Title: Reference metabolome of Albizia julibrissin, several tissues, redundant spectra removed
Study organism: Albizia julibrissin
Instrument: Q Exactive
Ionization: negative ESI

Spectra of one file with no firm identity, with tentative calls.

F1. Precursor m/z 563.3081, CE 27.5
327.2177 999 C18H31O5-
175.0393 428 C10H7O3-
160.0158 414
59.0133 384 C2H3O2-
253.0928 364 C9H17O8-
171.1019 232 C9H15O3-
71.0135 196 C3H3O2-
85.0293 149 C4H5O2-
211.1335 147 C12H19O3-
101.0244 142 C4H5O3-
503.3226 123
134.0365 118 C8H6O2-•
229.1436 105
113.0235 97
328.2205 95
89.0242 94 C3H5O3-
193.0498 92 C10H9O4-
132.0209 83
161.0446 70
521.3332 62
73.0291 49 C3H5O2-
183.1390 39
ID: Tentatively the lipid MGMG 18:2;O3 (C27H48O12, [M-H]-).

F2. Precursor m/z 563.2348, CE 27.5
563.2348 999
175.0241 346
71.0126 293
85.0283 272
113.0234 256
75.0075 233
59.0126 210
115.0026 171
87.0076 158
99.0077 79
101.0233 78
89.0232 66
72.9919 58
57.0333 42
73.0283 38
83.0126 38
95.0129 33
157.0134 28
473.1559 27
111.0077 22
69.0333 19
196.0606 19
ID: Likely formula C25H40O14 ([M-H]-, ion C25H39O14-).

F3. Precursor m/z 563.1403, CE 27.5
284.0326 999 C15H8O6-•
563.1404 827 precursor
255.0298 573
227.0345 270 C13H7O4-
285.0386 158
256.0352 69
178.9976 24
228.0386 22
ID: Tentatively CC1OC(OC2C(Oc3c(-c4ccc(O)cc4)oc4cc(O)cc(O)c4c3=O)OCC(O)C2O)C(O)C(O)C1O or a related isomer (C26H28O14, [M-H]-). Class: Flavonoids.
Chance of each structure for C26H28O14 [M-H]-: Artabotryside B, CC1OC(OC2C(Oc3c(-c4ccc(O)cc4)oc4cc(O)cc(O)c4c3=O)OC(CO)C2O)C(O)C(O)C1O (30%); CC1OC(OC2C(Oc3c(-c4ccc(O)cc4)oc4cc(O)cc(O)c4c3=O)OCC(O)C2O)C(O)C(O)C1O (8%); something else (62%)

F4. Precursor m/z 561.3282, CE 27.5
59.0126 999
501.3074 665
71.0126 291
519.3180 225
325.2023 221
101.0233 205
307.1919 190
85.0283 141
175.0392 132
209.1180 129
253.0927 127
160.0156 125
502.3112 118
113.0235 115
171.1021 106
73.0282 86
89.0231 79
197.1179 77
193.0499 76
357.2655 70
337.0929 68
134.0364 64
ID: Precursor loses C2H2O to 519.3180, C2H4O2 to 501.3074.

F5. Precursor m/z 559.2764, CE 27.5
295.2279 999 C18H31O3-
91.0388 152
59.0126 138
195.1386 135 C12H19O2-
277.2177 122 C18H29O2-
296.2310 121
111.0077 84
89.0232 55
99.0074 47
323.2238 39
71.0126 35
75.0075 29
117.0183 25
78.9578 24
ID: Tentative composition C27H43O12-.

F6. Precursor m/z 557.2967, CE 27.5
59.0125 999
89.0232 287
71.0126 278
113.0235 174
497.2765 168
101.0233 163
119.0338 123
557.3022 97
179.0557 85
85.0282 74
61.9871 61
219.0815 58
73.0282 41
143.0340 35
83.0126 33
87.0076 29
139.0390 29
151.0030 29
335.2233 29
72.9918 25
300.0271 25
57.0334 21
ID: Tentative composition C28H45O11-. This spectrum alone may not be enough to confirm it.

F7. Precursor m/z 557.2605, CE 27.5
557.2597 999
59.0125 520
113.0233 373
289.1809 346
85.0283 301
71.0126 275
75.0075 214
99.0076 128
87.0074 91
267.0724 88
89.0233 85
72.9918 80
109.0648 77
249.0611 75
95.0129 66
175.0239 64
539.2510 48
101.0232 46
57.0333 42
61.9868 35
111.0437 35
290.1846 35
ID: Likely formula C27H42O12 ([M-H]-, ion C27H41O12-).

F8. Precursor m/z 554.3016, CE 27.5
279.2329 999 C18H31O2-
504.3097 276
80.9639 100
280.2365 83
78.9578 54
242.0796 33
505.3141 32
94.9798 20
ID: Likely the lipid LPC 18:2 (C26H50NO7P, [M+Cl]-).

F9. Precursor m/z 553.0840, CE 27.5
463.0882 999 C21H19O12- loss of C2H2O4
300.0276 737 C15H8O7-•
88.9868 688
271.0253 363
301.0352 360 C15H9O7-
59.0125 207
255.0294 164
60.9918 151
464.0918 131
71.0126 113
151.0023 97
85.0284 68
243.0299 67 C13H7O5-
178.9981 64
113.0234 62
89.0233 50
101.0228 46
99.0078 45
163.0034 39
272.0305 39
109.0284 37
108.0206 35
ID: Likely formula C23H22O16 ([M-H]-, ion C23H21O16-).

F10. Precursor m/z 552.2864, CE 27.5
277.2172 999 C18H29O2-
502.2942 306
278.2209 95
78.9578 80
80.9639 67
503.2973 36
242.0794 35
168.0424 21
ID: Tentatively the lipid LPC 18:3 (C26H48NO7P, [M+Cl]-).

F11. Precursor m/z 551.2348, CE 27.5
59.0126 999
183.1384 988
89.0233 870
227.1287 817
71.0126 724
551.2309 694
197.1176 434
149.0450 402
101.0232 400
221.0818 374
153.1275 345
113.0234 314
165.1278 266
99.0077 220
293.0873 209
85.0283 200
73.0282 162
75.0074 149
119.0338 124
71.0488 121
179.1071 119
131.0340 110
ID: Precursor loses C12H20O10 to 227.1287.

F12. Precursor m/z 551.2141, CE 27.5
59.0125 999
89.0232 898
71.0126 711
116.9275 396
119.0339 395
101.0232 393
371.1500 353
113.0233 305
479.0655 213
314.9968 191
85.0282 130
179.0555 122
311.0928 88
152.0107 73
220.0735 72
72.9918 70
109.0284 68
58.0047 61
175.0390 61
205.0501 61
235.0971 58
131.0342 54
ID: Tentative composition C27H35O12-. This spectrum alone may not be enough to confirm it.

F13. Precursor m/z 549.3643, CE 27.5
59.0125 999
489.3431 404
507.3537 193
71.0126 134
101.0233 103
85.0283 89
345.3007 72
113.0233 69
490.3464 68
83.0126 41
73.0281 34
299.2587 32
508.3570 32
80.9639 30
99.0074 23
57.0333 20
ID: Precursor loses C2H2O to 507.3537, C2H4O2 to 489.3431.

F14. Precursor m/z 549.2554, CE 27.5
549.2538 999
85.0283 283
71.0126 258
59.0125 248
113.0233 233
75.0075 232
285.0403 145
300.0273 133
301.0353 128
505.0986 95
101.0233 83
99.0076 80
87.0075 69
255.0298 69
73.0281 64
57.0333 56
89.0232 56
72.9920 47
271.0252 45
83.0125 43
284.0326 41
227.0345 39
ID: Tentative composition C25H41O13-. This spectrum alone may not be enough to confirm it.

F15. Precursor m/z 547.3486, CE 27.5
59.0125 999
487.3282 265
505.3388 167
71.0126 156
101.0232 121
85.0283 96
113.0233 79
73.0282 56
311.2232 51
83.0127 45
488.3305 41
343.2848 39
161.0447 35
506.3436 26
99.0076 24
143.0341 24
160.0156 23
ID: Precursor loses C2H2O to 505.3388, C2H4O2 to 487.3282.

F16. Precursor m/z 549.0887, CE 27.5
301.0349 999 C15H9O7-
300.0272 986 C15H8O7-•
285.0401 823 C15H9O6-
505.0988 723 C23H21O13- loss of CO2
59.0126 487
255.0297 420
271.0247 249
71.0126 248
387.1451 228
85.0284 212
165.9903 206
113.0232 204
227.0340 194
284.0322 194 C15H8O6-•
151.0390 187
139.0027 184
369.2283 168
110.0000 140
73.0282 135
75.0074 133
283.0241 133
151.0027 129
ID: Tentatively Quercetin 3-O-malonylglucoside, O=C(O)CC(=O)OCC1OC(Oc2c(-c3ccc(O)c(O)c3)oc3cc(O)cc(O)c3c2=O)C(O)C(O)C1O or a related isomer (C24H22O15, [M-H]-).
Chance of each structure for C24H22O15 [M-H]-: Quercetin 3-O-malonylglucoside, O=C(O)CC(=O)OCC1OC(Oc2c(-c3ccc(O)c(O)c3)oc3cc(O)cc(O)c3c2=O)C(O)C(O)C1O (15%); O=C(O)CC(=O)OC1C(Oc2c(-c3ccc(O)c(O)c3)oc3cc(O)cc(O)c3c2=O)OC(CO)C(O)C1O (4%); O=C(O)CC(=O)OCC1OC(Oc2cc3c(O)cc(=O)cc-3oc2-c2cc(O)c(O)c(O)c2)C(O)C(O)C1O (3%); something else (78%)

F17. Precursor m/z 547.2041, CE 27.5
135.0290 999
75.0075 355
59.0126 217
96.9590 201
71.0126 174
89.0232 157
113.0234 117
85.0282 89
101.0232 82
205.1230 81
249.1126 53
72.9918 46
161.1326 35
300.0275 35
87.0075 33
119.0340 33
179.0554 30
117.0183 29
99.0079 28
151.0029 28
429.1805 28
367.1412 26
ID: Candidate ion formulas, none certain: C25H31N4O10- (score 0.27, explains 87%).

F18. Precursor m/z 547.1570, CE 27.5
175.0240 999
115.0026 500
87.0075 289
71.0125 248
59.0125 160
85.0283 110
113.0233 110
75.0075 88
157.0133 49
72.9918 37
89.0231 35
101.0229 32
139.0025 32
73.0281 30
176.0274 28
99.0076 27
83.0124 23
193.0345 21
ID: Candidate ion formulas, none certain: C17H33N4O12P2- (score 0.18, explains 97%).

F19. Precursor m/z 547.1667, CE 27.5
205.0500 999 C11H9O4-
190.0264 873 C10H6O4-•
223.0607 778 C11H11O5-
547.1671 506 precursor
149.0235 429
164.0470 426 C9H8O3-•
175.0029 322
265.0715 277 C13H13O6-
71.0125 225
59.0125 187
89.0231 169
113.0232 123
101.0232 122
87.0076 95
325.0928 95 C15H17O8-
221.0814 84 C12H13O4-
206.0559 79
295.0820 77 C14H15O7-
121.0284 75
85.0283 74
208.0375 71
96.9590 68
ID: Likely Sibiricose A1, COc1cc(C=CC(=O)OCC2OC(OC3(CO)OC(CO)C(O)C3O)C(O)C(O)C2O)cc(OC)c1O or a close isomer (C23H32O15, [M-H]-).
Chance of each structure for C23H32O15 [M-H]-: Sibiricose A1, COc1cc(C=CC(=O)OCC2OC(OC3(CO)OC(CO)C(O)C3O)C(O)C(O)C2O)cc(OC)c1O (16%); something else (84%)

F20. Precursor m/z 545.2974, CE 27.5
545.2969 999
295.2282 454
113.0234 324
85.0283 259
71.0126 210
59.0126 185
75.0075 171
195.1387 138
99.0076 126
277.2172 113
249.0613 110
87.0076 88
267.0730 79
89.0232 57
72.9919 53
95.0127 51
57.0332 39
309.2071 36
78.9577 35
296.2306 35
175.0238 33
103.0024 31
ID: Candidate ion formulas, none certain: C28H41N4O7- (score 0.10, explains 86%).

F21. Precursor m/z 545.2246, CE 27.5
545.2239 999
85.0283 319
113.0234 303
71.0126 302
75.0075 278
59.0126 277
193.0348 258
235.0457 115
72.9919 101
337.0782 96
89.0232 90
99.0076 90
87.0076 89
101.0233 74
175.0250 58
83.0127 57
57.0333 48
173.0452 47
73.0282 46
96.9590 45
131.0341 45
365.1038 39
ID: Likely formula C25H38O13 ([M-H]-, ion C25H37O13-).

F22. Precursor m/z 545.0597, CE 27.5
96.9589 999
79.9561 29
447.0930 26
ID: Reads as inorganic or metal-containing ion.
